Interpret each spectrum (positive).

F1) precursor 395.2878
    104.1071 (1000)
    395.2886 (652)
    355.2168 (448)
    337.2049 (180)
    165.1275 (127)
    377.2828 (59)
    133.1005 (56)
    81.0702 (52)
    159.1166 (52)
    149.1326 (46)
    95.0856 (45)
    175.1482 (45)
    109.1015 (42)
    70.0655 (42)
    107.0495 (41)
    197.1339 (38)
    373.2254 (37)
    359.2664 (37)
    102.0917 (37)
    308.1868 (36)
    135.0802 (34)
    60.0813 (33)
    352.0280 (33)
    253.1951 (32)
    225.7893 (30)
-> Fragments with one fitting formula: 165.1275 C11H17O+, 159.1166 C12H15+, 133.1005 C10H13+, 104.1071 C5H14NO+, 81.0702 C6H9+. No confident formula. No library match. RT = 271 s

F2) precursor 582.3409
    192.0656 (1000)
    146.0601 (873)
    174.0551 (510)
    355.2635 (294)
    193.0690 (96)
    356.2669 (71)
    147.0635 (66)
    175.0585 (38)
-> C34H48NO7+; most likely C34H47NO7 as [M+H]+. No structure assigned. This scan alone may not settle the call. RT = 302 s.
Structure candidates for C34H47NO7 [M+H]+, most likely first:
- CC(CCC(=O)O)C1CCC2C3C(O)CC4CC(OC(=O)CC5C(=O)Nc6ccccc65)CCC4(C)C3CC(O)C12C (in silico), p=13%
- other, p=87%
Annotated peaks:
- m/z 146.0601 C9H8NO+
- m/z 174.0551 C10H8NO2+
- m/z 192.0656 C10H10NO3+
- m/z 355.2635 C24H35O2+

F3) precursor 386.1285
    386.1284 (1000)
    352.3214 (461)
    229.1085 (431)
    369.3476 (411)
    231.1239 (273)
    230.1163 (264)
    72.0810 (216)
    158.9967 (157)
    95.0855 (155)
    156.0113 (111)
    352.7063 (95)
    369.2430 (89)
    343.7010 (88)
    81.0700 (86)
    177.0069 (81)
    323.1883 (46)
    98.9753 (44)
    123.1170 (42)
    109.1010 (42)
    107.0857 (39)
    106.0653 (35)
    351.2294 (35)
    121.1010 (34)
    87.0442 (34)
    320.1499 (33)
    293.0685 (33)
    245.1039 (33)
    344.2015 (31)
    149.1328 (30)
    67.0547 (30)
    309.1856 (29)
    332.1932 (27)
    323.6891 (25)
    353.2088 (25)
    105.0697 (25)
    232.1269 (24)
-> Best ion formula, uncertain: C18H20N5O3S+. RT = 272 s.
Annotated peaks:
- m/z 67.0547 C5H7+
- m/z 72.0810 C4H10N+
- m/z 81.0700 C6H9+
- m/z 87.0442 C4H7O2+
- m/z 95.0855 C7H11+
- m/z 105.0697 C8H9+
- m/z 106.0653 C7H8N+
- m/z 107.0857 C8H11+
- m/z 109.1010 C8H13+
- m/z 121.1010 C9H13+
- m/z 123.1170 C9H15+
- m/z 156.0113 C6H6NO2S+
- m/z 229.1085 C12H13N4O+ (loss of C6H7NO2S)
- m/z 230.1163 C12H14N4O+•
- m/z 231.1239 C12H15N4O+ (loss of C6H5NO2S)
- m/z 245.1039 C12H13N4O2+ (loss of C6H7NOS)
- m/z 293.0685 C15H9N4O3+ (loss of C3H11NS)
- m/z 320.1499 C18H18N5O+ (loss of H2O2S)
- m/z 386.1284 precursor

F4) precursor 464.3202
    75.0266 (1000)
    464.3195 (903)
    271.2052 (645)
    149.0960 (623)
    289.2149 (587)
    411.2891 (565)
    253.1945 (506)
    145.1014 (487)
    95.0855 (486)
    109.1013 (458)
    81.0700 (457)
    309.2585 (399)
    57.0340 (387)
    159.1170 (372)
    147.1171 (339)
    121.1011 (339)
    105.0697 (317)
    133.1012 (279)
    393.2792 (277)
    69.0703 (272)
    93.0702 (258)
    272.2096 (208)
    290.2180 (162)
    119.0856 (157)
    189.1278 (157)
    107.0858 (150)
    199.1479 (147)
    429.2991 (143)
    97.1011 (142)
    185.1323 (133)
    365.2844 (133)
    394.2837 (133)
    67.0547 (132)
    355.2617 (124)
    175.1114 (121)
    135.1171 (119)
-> Fragments with one fitting formula: 159.1170 C12H15+, 147.1171 C11H15+, 145.1014 C11H13+, 135.1171 C10H15+, 133.1012 C10H13+, 121.1011 C9H13+, 119.0856 C9H11+, 109.1013 C8H13+, 107.0858 C8H11+, 105.0697 C8H9+, 97.1011 C7H13+, 95.0855 C7H11+, 93.0702 C7H9+, 81.0700 C6H9+, 69.0703 C5H9+, 67.0547 C5H7+, 57.0340 C3H5O+. Formula candidates: C27H46NO3S+, score 0.38. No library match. RT = 295 s

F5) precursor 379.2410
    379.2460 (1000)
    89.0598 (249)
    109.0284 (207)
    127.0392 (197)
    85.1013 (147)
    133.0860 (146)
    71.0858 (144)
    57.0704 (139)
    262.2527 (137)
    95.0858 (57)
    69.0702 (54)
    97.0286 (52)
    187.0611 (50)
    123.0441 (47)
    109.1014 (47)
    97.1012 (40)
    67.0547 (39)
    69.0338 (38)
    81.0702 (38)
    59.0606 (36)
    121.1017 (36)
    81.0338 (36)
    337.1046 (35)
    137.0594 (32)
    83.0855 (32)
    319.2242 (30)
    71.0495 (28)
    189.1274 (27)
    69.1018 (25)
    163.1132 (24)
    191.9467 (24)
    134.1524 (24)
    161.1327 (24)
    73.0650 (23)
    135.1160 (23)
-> Fragments with one fitting formula: 161.1327 C12H17+, 133.0860 C6H13O3+, 127.0392 C6H7O3+, 123.0441 C7H7O2+, 121.1017 C9H13+, 109.1014 C8H13+, 109.0284 C6H5O2+, 97.1012 C7H13+, 97.0286 C5H5O2+, 95.0858 C7H11+, 89.0598 C4H9O2+, 85.1013 C6H13+, 83.0855 C6H11+, 81.0702 C6H9+, 81.0338 C5H5O+, 73.0650 C4H9O+, 71.0858 C5H11+, 71.0495 C4H7O+, 69.0702 C5H9+, 69.0338 C4H5O+, 67.0547 C5H7+, 59.0606 C2H7N2+, 57.0704 C4H9+. No confident formula. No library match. RT = 308 s

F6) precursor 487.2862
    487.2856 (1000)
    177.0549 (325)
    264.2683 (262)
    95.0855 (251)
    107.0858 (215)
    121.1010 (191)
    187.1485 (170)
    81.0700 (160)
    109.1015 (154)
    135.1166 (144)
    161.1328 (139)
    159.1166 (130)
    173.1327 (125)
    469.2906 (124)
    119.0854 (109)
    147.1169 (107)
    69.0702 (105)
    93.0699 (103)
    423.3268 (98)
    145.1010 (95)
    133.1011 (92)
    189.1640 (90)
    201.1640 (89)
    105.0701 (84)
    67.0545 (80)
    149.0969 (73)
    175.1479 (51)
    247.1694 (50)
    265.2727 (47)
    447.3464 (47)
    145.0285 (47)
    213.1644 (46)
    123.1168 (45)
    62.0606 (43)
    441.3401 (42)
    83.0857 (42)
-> Fragments with one fitting formula: 173.1327 C13H17+, 161.1328 C12H17+, 159.1166 C12H15+, 149.0969 C10H13O+, 147.1169 C11H15+, 145.1010 C11H13+, 135.1166 C10H15+, 133.1011 C10H13+, 123.1168 C9H15+, 121.1010 C9H13+, 119.0854 C9H11+, 109.1015 C8H13+, 107.0858 C8H11+, 105.0701 C8H9+, 95.0855 C7H11+, 93.0699 C7H9+, 83.0857 C6H11+, 81.0700 C6H9+, 69.0702 C5H9+, 67.0545 C5H7+, 62.0606 C2H8NO+. No confident formula. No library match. RT = 306 s

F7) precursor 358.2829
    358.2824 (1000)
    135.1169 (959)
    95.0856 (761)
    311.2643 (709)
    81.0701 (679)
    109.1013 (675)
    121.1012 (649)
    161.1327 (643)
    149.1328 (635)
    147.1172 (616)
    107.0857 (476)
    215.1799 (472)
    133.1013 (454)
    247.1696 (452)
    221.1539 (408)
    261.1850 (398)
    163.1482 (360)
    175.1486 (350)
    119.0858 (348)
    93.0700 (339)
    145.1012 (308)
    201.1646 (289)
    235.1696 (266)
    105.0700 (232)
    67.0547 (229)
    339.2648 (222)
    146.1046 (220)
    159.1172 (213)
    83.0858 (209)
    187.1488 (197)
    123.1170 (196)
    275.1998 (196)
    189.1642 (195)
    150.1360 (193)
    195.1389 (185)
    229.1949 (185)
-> Fragments with one fitting formula: 163.1482 C12H19+, 161.1327 C12H17+, 149.1328 C11H17+, 147.1172 C11H15+, 145.1012 C11H13+, 135.1169 C10H15+, 133.1013 C10H13+, 123.1170 C9H15+, 121.1012 C9H13+, 119.0858 C9H11+, 109.1013 C8H13+, 107.0857 C8H11+, 105.0700 C8H9+, 95.0856 C7H11+, 93.0700 C7H9+, 83.0858 C6H11+, 81.0701 C6H9+, 67.0547 C5H7+. No confident formula. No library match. RT = 284 s

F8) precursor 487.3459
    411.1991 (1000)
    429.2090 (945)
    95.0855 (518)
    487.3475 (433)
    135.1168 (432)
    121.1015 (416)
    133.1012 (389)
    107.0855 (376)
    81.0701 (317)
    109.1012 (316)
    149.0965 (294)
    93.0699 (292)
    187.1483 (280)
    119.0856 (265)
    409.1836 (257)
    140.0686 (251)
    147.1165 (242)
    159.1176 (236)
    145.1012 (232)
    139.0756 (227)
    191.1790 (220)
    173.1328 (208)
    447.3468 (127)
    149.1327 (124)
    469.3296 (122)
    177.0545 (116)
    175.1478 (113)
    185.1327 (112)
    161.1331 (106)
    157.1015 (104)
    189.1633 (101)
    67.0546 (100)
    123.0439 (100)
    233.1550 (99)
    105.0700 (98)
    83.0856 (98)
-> Fragments with one fitting formula: 173.1328 C13H17+, 161.1331 C12H17+, 159.1176 C12H15+, 157.1015 C12H13+, 149.1327 C11H17+, 149.0965 C10H13O+, 147.1165 C11H15+, 145.1012 C11H13+, 135.1168 C10H15+, 133.1012 C10H13+, 121.1015 C9H13+, 119.0856 C9H11+, 109.1012 C8H13+, 107.0855 C8H11+, 105.0700 C8H9+, 95.0855 C7H11+, 93.0699 C7H9+, 83.0856 C6H11+, 81.0701 C6H9+, 67.0546 C5H7+. No confident formula. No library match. RT = 297 s

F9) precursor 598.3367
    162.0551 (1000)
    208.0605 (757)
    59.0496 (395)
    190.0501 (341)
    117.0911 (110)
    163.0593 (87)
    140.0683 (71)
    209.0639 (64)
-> Fragments with one fitting formula: 117.0911 C6H13O2+, 59.0496 C3H7O+. No confident formula. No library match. RT = 279 s

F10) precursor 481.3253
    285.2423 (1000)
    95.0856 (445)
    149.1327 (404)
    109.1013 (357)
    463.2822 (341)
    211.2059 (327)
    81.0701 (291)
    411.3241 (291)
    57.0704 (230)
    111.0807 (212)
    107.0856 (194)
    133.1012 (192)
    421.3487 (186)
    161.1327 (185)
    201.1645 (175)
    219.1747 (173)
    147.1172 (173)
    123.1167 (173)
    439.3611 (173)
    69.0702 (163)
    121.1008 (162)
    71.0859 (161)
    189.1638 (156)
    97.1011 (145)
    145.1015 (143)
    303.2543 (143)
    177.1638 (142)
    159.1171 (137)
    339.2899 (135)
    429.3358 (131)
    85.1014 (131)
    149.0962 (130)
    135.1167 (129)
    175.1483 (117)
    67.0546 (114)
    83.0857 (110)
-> Fragments with one fitting formula: 161.1327 C12H17+, 159.1171 C12H15+, 149.1327 C11H17+, 149.0962 C10H13O+, 147.1172 C11H15+, 145.1015 C11H13+, 135.1167 C10H15+, 133.1012 C10H13+, 123.1167 C9H15+, 121.1008 C9H13+, 111.0807 C7H11O+, 109.1013 C8H13+, 107.0856 C8H11+, 97.1011 C7H13+, 95.0856 C7H11+, 85.1014 C6H13+, 83.0857 C6H11+, 81.0701 C6H9+, 71.0859 C5H11+, 69.0702 C5H9+, 67.0546 C5H7+, 57.0704 C4H9+. No confident formula. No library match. RT = 308 s

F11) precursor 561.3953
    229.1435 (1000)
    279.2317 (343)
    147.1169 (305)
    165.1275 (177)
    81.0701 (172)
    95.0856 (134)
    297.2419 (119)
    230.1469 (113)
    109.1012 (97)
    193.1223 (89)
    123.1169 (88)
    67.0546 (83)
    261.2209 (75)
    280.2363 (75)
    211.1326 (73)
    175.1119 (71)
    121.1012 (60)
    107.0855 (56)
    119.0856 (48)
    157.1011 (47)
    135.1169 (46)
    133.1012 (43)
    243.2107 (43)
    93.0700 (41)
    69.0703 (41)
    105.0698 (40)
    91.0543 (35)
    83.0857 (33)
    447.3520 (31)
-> Fragments with one fitting formula: 165.1275 C11H17O+, 147.1169 C11H15+, 123.1169 C9H15+, 121.1012 C9H13+, 109.1012 C8H13+, 107.0855 C8H11+, 95.0856 C7H11+, 81.0701 C6H9+, 67.0546 C5H7+. Formula candidates: C37H53O4+, score 0.30. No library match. RT = 287 s

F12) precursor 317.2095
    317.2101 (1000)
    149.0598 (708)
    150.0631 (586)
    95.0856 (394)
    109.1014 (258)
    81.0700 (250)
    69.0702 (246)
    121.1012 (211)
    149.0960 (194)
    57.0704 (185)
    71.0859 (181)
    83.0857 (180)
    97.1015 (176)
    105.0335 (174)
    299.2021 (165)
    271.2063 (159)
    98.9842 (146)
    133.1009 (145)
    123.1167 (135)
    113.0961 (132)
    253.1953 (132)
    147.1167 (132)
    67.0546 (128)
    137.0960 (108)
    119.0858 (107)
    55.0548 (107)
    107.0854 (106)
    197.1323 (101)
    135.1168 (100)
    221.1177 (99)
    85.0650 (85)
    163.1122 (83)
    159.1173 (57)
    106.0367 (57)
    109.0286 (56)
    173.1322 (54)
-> Best ion formula, uncertain: C20H29O3+. RT = 303 s.
Annotated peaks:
- m/z 55.0548 C4H7+
- m/z 57.0704 C4H9+
- m/z 67.0546 C5H7+
- m/z 69.0702 C5H9+
- m/z 71.0859 C5H11+
- m/z 81.0700 C6H9+
- m/z 83.0857 C6H11+
- m/z 85.0650 C5H9O+
- m/z 95.0856 C7H11+
- m/z 97.1015 C7H13+
- m/z 105.0335 C7H5O+
- m/z 107.0854 C8H11+
- m/z 109.0286 C6H5O2+
- m/z 109.1014 C8H13+
- m/z 113.0961 C7H13O+
- m/z 119.0858 C9H11+ (loss of C11H18O3)
- m/z 121.1012 C9H13+ (loss of C11H16O3)
- m/z 123.1167 C9H15+ (loss of C11H14O3)
- m/z 133.1009 C10H13+ (loss of C10H16O3)
- m/z 135.1168 C10H15+ (loss of C10H14O3)
- m/z 137.0960 C9H13O+ (loss of C11H16O2)
- m/z 147.1167 C11H15+ (loss of C9H14O3)
- m/z 149.0598 C9H9O2+ (loss of C11H20O)
- m/z 149.0960 C10H13O+ (loss of C10H16O2)
- m/z 159.1173 C12H15+ (loss of C8H14O3)
- m/z 163.1122 C11H15O+ (loss of C9H14O2)
- m/z 173.1322 C13H17+ (loss of C7H12O3)
- m/z 197.1323 C15H17+ (loss of C5H12O3)
- m/z 221.1177 C13H17O3+ (loss of C7H12)
- m/z 253.1953 C19H25+ (loss of CH2O2 + H2O)
- m/z 271.2063 C19H27O+ (loss of CH2O2)
- m/z 299.2021 C20H27O2+ (loss of H2O)
- m/z 317.2101 precursor

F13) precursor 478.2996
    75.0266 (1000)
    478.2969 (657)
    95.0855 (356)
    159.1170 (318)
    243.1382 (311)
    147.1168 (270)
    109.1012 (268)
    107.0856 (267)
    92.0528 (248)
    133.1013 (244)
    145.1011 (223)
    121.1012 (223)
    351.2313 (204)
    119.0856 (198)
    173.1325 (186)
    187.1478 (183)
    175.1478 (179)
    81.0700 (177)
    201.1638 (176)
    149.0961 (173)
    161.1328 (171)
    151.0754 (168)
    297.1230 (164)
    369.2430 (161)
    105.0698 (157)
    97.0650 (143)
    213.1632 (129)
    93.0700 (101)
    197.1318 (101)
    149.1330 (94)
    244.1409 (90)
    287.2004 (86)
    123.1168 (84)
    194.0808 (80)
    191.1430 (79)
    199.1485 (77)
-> Fragments with one fitting formula: 173.1325 C13H17+, 161.1328 C12H17+, 159.1170 C12H15+, 149.1330 C11H17+, 149.0961 C10H13O+, 147.1168 C11H15+, 145.1011 C11H13+, 133.1013 C10H13+, 123.1168 C9H15+, 121.1012 C9H13+, 119.0856 C9H11+, 109.1012 C8H13+, 107.0856 C8H11+, 105.0698 C8H9+, 97.0650 C6H9O+, 95.0855 C7H11+, 93.0700 C7H9+, 81.0700 C6H9+. Formula candidates: C27H44NO4S+, score 0.34. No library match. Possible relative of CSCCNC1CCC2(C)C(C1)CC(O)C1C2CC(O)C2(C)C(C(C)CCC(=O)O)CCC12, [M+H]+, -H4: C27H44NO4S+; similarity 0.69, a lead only. RT = 255 s

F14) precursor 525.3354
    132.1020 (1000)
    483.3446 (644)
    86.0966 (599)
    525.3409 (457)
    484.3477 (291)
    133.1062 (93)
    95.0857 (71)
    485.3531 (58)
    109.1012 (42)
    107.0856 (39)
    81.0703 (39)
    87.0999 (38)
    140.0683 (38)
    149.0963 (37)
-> Fragments with one fitting formula: 132.1020 C6H14NO2+, 95.0857 C7H11+, 86.0966 C5H12N+. No confident formula. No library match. RT = 297 s

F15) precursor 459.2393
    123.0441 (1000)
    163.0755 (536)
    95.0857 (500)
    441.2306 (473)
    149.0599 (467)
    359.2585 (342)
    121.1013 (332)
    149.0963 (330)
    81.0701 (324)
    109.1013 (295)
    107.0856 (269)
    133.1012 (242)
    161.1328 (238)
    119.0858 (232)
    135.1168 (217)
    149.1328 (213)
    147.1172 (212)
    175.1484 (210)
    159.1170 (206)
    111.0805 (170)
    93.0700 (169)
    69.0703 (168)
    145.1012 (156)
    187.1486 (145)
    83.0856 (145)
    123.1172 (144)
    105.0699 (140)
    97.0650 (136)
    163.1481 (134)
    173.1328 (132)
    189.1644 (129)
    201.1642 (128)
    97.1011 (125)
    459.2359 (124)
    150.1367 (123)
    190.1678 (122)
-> Precursor loses H2O to 441.2306. Formula candidates: C26H35O7+, score 0.54; C27H31N4O3+, score 0.40. Assuming C26H35O7+: main product ions: 359.2585 C23H35O3+, 201.1642 C15H21+, 189.1644 C14H21+, 187.1486 C14H19+, 175.1484 C13H19+, 173.1328 C13H17+, 163.1481 C12H19+, 163.0755 C10H11O2+, 161.1328 C12H17+, 159.1170 C12H15+, 149.1328 C11H17+, 149.0963 C10H13O+, 149.0599 C9H9O2+, 147.1172 C11H15+, 145.1012 C11H13+, 135.1168 C10H15+, 133.1012 C10H13+, 123.1172 C9H15+, 123.0441 C7H7O2+, 121.1013 C9H13+, 119.0858 C9H11+, 111.0805 C7H11O+, 109.1013 C8H13+, 107.0856 C8H11+, 105.0699 C8H9+, 97.1011 C7H13+, 97.0650 C6H9O+, 95.0857 C7H11+, 93.0700 C7H9+, 83.0856 C6H11+, 81.0701 C6H9+, 69.0703 C5H9+. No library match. RT = 271 s

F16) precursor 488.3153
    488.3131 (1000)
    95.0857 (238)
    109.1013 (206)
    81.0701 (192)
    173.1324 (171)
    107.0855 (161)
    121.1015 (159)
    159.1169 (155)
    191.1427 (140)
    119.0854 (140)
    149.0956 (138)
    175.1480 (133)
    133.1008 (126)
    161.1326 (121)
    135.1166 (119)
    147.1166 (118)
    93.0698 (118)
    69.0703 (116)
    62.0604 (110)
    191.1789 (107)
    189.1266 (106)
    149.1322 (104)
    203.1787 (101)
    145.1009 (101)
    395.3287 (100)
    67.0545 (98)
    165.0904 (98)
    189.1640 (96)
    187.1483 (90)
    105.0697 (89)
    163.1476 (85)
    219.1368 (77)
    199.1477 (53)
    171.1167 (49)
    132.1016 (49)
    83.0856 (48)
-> Formula candidates: C32H42NO3+, score 0.75. The first would be C32H41NO3 as [M+H]+. Assuming C32H42NO3+: fragments: 203.1787 C15H23+, 199.1477 C15H19+, 191.1789 C14H23+, 191.1427 C13H19O+, 189.1640 C14H21+, 189.1266 C13H17O+, 187.1483 C14H19+, 175.1480 C13H19+, 173.1324 C13H17+, 171.1167 C13H15+, 165.0904 C10H13O2+, 163.1476 C12H19+, 161.1326 C12H17+, 159.1169 C12H15+, 149.1322 C11H17+, 149.0956 C10H13O+, 147.1166 C11H15+, 145.1009 C11H13+, 135.1166 C10H15+, 133.1008 C10H13+, 132.1016 C6H14NO2+, 121.1015 C9H13+, 119.0854 C9H11+, 109.1013 C8H13+, 107.0855 C8H11+, 105.0697 C8H9+, 95.0857 C7H11+, 93.0698 C7H9+, 83.0856 C6H11+, 81.0701 C6H9+, 69.0703 C5H9+, 67.0545 C5H7+, 62.0604 C2H8NO+. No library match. RT = 304 s

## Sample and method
Source: Mus musculus
Acquired on: QExactive
Preparation in this study: Fecal pellets dried, homogenized, extracted with 50% methanol, resuspended in 50:50 methanol/water. UHPLC Kinetex C18 with water/acetonitrile 0.1% formic acid gradient, Q Exactive, positive mode, data-dependent MS2.
Sample: strain: DBA/2J; time: 1 week; material: feces
Dataset: Mouse Paroxetine administration
MassIVE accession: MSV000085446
